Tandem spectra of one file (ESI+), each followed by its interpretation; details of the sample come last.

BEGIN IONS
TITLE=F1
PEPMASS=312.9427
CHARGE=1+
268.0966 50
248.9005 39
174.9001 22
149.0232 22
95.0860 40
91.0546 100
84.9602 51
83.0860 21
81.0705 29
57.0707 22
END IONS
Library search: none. Formula: undetermined. Fragments with one fitting formula: 95.0860 C7H11+, 91.0546 C7H7+, 83.0860 C6H11+, 81.0705 C6H9+. tR 51 s.

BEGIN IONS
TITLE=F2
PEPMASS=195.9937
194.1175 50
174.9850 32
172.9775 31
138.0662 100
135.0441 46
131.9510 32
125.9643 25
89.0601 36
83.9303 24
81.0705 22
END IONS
Likely inorganic or metal-containing ion. (p = 0.80). tR 54 s.

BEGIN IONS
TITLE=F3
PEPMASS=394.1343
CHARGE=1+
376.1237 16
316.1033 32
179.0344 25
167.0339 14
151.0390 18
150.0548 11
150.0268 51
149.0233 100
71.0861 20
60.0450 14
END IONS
Ion C15H24NO11+, likely [M+H]+ of C15H23NO11; structure open. (p = 0.82). tR 58 s.
Annotated peaks: 60.0450 C2H6NO+; 71.0861 C5H11+; 149.0233 C8H5O3+; 150.0548 C8H8NO2+; 151.0390 C8H7O3+; 167.0339 C8H7O4+; 179.0344 C9H7O4+; 316.1033 C13H18NO8+; 376.1237 C15H22NO10+
Candidates for C15H23NO11 [M+H]+, with the chance of each: CC(=O)NC1C(O)CC(O)(C(=O)O)OC1C(OC(C)=O)C(O)COC(C)=O (10%); CC(=O)NC(C(O)CC(=O)C(=O)O)C(O)C(OC(C)=O)C(O)COC(C)=O (4%); CC(=O)NC1C(O)CC(O)(C(=O)O)OC1C(O)C(COC(C)=O)OC(C)=O (4%); other (82%)

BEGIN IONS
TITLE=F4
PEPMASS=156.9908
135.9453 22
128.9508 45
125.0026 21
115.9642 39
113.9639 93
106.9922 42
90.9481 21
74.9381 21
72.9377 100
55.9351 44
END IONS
Likely inorganic or metal-containing ion. (p = 0.80). tR 60 s.

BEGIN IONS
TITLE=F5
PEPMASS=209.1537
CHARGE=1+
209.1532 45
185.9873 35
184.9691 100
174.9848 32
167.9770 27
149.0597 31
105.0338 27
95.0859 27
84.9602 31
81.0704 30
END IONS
Ion formula probably C13H21O2+. The call may need more than this one scan. Some main peaks are unassigned, so the spectrum may be mixed. tR 61 s.

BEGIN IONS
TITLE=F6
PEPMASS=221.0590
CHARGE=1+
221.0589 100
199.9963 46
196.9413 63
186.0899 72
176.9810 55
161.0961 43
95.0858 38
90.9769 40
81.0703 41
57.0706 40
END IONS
Ion formula C15H9O2+; adduct and structure open. Possibly formed in the source. Some main peaks are unassigned, so the spectrum may be mixed. tR 61 s.

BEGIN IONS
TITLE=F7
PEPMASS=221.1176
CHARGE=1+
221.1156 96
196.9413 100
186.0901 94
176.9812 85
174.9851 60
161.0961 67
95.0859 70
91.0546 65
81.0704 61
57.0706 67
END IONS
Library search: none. Formula: undetermined. Precursor loses C2H4O2 to 161.0961. Fragments with one fitting formula: 95.0859 C7H11+, 91.0546 C7H7+, 81.0704 C6H9+. tR 61 s.

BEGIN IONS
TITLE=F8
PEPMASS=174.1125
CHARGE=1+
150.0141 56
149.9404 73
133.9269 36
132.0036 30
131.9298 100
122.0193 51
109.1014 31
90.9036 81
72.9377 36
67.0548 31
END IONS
Ion formula probably C8H16NO3+. The call may need more than this one scan. Some main peaks are unassigned, so the spectrum may be mixed. tR 63 s.

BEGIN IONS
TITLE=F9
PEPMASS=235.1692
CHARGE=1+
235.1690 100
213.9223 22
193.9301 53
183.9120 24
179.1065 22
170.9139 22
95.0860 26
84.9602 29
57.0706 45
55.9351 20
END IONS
Ion formula C15H23O2+; adduct and structure open. This scan alone may not settle the call. tR 64 s.

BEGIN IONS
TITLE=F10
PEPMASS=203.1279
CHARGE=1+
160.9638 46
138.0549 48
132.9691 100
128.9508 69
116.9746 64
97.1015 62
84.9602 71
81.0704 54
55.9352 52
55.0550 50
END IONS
Ion formula probably C10H19O4+. The call may need more than this one scan. Some main peaks are unassigned, so the spectrum may be mixed. tR 79 s.

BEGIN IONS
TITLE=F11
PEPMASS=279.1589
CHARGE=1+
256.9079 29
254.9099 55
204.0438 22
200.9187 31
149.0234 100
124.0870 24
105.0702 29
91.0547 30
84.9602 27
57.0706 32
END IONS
Ion formula C16H23O4+; adduct and structure open. tR 83 s.

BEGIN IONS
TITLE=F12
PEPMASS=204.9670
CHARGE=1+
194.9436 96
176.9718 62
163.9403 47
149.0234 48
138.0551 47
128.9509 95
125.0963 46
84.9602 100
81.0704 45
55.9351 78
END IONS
Reads as iron adduct ion (FeC4H7NO5+). (p = 0.93). tR 84 s.

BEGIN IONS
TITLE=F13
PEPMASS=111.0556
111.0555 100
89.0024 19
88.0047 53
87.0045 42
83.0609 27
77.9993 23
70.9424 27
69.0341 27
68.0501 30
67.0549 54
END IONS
Ion formula probably C5H7N2O+. The call may need more than this one scan. tR 88 s.

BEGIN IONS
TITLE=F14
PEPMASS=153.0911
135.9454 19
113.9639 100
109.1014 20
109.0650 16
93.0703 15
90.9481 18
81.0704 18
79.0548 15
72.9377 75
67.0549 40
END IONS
Ion formula C9H13O2+; adduct and structure open. Some main peaks are unassigned, so the spectrum may be mixed. tR 89 s.

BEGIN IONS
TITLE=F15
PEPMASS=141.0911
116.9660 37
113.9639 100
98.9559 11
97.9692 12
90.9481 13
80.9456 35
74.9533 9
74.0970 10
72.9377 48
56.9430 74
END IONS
Likely inorganic or metal-containing ion. (p = 0.80). tR 95 s.

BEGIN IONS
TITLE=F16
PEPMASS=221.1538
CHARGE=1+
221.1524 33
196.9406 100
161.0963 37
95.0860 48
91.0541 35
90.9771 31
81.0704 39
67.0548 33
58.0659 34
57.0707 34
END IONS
Ion formula probably C14H21O2+. This scan alone may not settle the call. (p = 0.79). tR 96 s.
Annotated peaks: 57.0707 C4H9+; 67.0548 C5H7+; 81.0704 C6H9+; 91.0541 C7H7+; 95.0860 C7H11+; 161.0963 C11H13O+; 221.1524 precursor

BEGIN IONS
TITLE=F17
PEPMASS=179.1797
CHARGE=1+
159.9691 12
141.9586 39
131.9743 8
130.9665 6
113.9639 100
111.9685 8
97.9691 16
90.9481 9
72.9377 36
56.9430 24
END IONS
Ion formula probably C13H23+. The call may need more than this one scan. Some main peaks are unassigned, so the spectrum may be mixed. tR 98 s.

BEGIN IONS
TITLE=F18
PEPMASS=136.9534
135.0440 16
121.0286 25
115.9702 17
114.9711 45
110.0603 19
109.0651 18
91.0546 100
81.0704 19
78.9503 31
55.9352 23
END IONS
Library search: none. Formula: undetermined. tR 103 s.

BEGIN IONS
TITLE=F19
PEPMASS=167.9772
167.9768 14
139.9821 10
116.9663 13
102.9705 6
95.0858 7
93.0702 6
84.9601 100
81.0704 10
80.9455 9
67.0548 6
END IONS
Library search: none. Formula: undetermined. Precursor loses CO to 139.9821. tR 105 s.

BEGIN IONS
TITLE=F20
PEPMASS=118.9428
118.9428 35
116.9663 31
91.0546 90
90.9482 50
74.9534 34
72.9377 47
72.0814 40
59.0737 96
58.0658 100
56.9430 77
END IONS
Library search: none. Formula: undetermined. Precursor loses CO to 90.9482, CO2 to 74.9534, CH2O2 to 72.9377. tR 106 s.

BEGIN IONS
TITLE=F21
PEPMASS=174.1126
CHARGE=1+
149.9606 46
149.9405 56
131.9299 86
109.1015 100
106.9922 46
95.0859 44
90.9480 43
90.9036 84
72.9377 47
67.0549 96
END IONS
Ion formula probably C8H16NO3+. The call may need more than this one scan. Some main peaks are unassigned, so the spectrum may be mixed. tR 107 s.

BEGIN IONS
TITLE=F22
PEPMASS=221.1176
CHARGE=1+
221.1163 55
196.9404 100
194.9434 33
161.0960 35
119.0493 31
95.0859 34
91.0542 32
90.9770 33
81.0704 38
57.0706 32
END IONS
Ion C13H17O3+, likely [M+H]+ of C13H16O3; structure open. (p = 0.78). tR 108 s.
Annotated peaks: 57.0706 C4H9+; 81.0704 C6H9+; 91.0542 C7H7+; 95.0859 C7H11+; 119.0493 C8H7O+; 161.0960 C11H13O+; 221.1163 precursor

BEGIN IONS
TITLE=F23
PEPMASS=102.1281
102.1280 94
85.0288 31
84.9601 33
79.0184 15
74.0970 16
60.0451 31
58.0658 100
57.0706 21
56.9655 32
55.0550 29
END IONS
Ion C6H16N+, likely [M+H]+ of C6H15N; structure open. tR 112 s.

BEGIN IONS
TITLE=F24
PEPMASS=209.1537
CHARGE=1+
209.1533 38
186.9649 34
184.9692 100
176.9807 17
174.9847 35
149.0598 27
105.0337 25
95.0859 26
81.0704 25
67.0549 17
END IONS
Ion formula probably C13H21O2+. The call may need more than this one scan. Some main peaks are unassigned, so the spectrum may be mixed. tR 115 s.

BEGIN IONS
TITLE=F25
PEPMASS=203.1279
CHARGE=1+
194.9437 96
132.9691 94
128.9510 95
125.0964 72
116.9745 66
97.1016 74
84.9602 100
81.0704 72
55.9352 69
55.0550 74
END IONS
Ion formula probably C10H19O4+. Possibly formed in the source. Some main peaks are unassigned, so the spectrum may be mixed. tR 115 s.

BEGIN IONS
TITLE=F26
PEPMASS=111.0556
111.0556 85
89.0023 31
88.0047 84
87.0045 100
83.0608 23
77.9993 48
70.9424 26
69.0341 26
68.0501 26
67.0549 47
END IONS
Ion formula probably C5H7N2O+. The call may need more than this one scan. Some main peaks are unassigned, so the spectrum may be mixed. tR 119 s.

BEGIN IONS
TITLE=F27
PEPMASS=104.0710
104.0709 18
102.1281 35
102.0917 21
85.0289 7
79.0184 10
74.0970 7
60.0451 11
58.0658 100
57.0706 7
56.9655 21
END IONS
Ion formula probably C4H10NO2+. (p = 0.51). tR 120 s.
Annotated peaks: 58.0658 C3H8N+; 60.0451 C2H6NO+; 104.0709 precursor

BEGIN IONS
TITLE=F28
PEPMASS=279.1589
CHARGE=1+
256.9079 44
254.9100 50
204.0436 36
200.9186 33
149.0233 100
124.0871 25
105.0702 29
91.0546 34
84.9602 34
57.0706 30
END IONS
Ion formula C16H23O4+; adduct and structure open. tR 125 s.

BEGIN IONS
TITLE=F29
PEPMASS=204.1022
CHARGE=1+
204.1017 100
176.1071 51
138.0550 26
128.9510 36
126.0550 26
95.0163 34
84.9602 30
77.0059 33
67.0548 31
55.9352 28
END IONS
Ion formula probably C12H14NO2+. The call may need more than this one scan. tR 126 s.

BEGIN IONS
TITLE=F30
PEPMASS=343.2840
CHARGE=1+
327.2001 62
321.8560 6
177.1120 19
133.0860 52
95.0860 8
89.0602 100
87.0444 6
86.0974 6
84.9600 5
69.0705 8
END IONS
Ion C20H39O4+, likely [M+H]+ of C20H38O4; structure open. (p = 0.86). tR 126 s.
Annotated peaks: 69.0705 C5H9+; 87.0444 C4H7O2+; 95.0860 C7H11+
Candidates for C20H38O4 [M+H]+, with the chance of each: 9-acetyloxyoctadecanoic acid, CCCCCCCCCC(CCCCCCCC(=O)O)OC(C)=O (10%); 10-acetyloxyoctadecanoic acid, CCCCCCCCC(CCCCCCCCC(=O)O)OC(C)=O (5%); 8-acetyloxyoctadecanoic acid, CCCCCCCCCCC(CCCCCCC(=O)O)OC(C)=O (4%); other (81%)

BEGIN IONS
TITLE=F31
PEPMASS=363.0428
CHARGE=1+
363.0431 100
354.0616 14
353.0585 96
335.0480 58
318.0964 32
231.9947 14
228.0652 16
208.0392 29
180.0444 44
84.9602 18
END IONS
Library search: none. Formula: undetermined. Precursor loses CO to 335.0480. tR 131 s.

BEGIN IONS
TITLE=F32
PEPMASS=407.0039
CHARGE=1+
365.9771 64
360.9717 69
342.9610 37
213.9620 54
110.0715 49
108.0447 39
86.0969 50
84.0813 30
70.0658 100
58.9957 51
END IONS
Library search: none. Formula: undetermined. Fragments with one fitting formula: 110.0715 C5H8N3+, 108.0447 C6H6NO+, 86.0969 C5H12N+, 84.0813 C5H10N+. tR 134 s.

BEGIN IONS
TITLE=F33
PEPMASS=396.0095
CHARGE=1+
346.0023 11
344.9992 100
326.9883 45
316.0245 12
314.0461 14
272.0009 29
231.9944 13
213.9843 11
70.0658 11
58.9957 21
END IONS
Likely metal adduct ion. (p = 0.59). tR 135 s.

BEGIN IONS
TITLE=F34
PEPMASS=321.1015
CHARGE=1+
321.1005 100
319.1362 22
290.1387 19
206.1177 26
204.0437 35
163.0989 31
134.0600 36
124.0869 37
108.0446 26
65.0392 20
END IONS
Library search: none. Tentative formulas, best first: C14H17N4O3S+ 0.74. The first would be C14H16N4O3S as [M+H]+. Assuming C14H17N4O3S+: main product ions: 206.1177 C12H16NO2+, 204.0437 C6H10N3O3S+, 163.0989 C8H11N4+, 134.0600 C8H8NO+, 124.0869 C6H10N3+, 108.0446 C6H6NO+, 65.0392 C5H5+. tR 136 s.

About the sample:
Sample origin: Mus musculus
Acquired on: Q Exactive
Run type: standard
Method: C8 column, positive mode, Q Exactive
Study: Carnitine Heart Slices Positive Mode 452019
